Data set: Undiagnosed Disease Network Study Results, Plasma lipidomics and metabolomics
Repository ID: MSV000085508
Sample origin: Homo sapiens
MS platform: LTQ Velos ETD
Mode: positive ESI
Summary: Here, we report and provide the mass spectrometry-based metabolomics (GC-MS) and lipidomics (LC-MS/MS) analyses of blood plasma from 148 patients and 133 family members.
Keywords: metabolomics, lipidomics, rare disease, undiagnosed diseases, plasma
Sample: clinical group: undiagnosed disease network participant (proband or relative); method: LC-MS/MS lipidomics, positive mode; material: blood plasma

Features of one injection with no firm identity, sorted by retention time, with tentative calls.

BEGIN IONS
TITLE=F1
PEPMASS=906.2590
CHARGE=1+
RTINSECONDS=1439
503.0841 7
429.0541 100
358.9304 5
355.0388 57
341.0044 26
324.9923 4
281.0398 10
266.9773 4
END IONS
Reads as siloxane background ion. A better scan would help confirm this.

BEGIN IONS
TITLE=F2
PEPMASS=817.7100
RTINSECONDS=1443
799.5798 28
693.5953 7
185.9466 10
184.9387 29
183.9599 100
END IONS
Best ion formula, uncertain: C47H98N2O6P+. A better scan would help confirm this. Much of the strong signal is not assigned to this ion.

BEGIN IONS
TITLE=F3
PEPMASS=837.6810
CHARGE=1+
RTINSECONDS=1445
837.6817 5 C47H95N2NaO6P+ (precursor)
778.6086 50 C44H86NNaO6P+
654.6160 100
146.9819 10 C2H5NaO4P+
END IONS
Probably SM 42:1;O2, C47H95N2O6P, as [M+Na]+.
